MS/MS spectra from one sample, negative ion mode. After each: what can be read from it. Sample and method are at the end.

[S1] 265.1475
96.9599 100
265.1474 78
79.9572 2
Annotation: [M-H]- of C12H26O4S: Dodecyl sulfate, CCCCCCCCCCCCOS(=O)(=O)O, or an isomer much like it. Class: Organic sulfuric acids and derivatives. Confidence 0.91.
Chance of each structure for C12H26O4S [M-H]-: Dodecyl sulfate, CCCCCCCCCCCCOS(=O)(=O)O (0.91) | not listed (0.09)
Fragment ions: m/z 265.1474 C12H25O4S- precursor | m/z 96.9599 HO4S-

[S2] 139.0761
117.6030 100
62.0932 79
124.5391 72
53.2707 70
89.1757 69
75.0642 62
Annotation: Composition C8H11O2-; not identified further. May be an in-source fragment. Some main peaks are unassigned, so the spectrum may be mixed.

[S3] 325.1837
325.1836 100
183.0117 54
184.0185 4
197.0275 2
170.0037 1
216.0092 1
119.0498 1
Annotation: Tentatively 4-dodecan-6-ylbenzenesulfonic acid, CCCCCCC(CCCCC)c1ccc(S(=O)(=O)O)cc1 or a related isomer (C18H30O3S, [M-H]-). Class: Benzene and substituted derivatives. Confidence 0.52.
Chance of each structure for C18H30O3S [M-H]-: 4-dodecan-3-ylbenzenesulfonic acid, CCCCCCCCCC(CC)c1ccc(S(=O)(=O)O)cc1 (0.30) | 4-dodecan-2-ylbenzenesulfonic acid, CCCCCCCCCCC(C)c1ccc(S(=O)(=O)O)cc1 (0.09) | 4-dodecan-6-ylbenzenesulfonic acid, CCCCCCC(CCCCC)c1ccc(S(=O)(=O)O)cc1 (0.03) | 4-(4,6,8-trimethylnonan-3-yl)benzenesulfonic acid, CCC(c1ccc(S(=O)(=O)O)cc1)C(C)CC(C)CC(C)C (0.03) | not listed (0.55)
Fragment ions: m/z 325.1836 C18H29O3S- precursor | m/z 183.0117 C8H7O3S-

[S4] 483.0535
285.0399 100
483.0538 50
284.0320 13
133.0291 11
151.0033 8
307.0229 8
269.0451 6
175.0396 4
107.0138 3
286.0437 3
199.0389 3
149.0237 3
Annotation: Tentative formulas, best first: C19H19N2O9S2- (98% of fragment height).

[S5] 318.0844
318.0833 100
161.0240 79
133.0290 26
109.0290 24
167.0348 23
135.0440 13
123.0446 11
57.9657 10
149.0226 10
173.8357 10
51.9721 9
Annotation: Fragments with one fitting formula: 123.0446 C7H7O2-, 109.0290 C6H5O2-.

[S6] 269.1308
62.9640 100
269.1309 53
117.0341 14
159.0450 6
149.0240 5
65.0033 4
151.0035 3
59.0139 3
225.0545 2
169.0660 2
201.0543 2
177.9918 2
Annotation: Tentative composition C14H22O3P-. Confidence 0.78.

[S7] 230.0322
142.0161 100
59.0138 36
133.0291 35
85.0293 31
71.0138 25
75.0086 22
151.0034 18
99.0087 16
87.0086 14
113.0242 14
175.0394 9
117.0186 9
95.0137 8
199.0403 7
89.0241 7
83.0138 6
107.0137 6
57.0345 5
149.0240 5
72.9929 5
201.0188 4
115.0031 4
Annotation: Fragments with one fitting formula: 113.0242 C5H5O3-, 99.0087 C4H3O3-, 95.0137 C5H3O2-, 89.0241 C3H5O3-, 87.0086 C3H3O3-, 85.0293 C4H5O2-, 83.0138 C4H3O2-, 75.0086 C2H3O3-, 71.0138 C3H3O2-, 59.0138 C2H3O2-, 57.0345 C3H5O-.

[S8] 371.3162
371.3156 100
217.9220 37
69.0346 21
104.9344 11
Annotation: Tentative composition C22H43O4-.
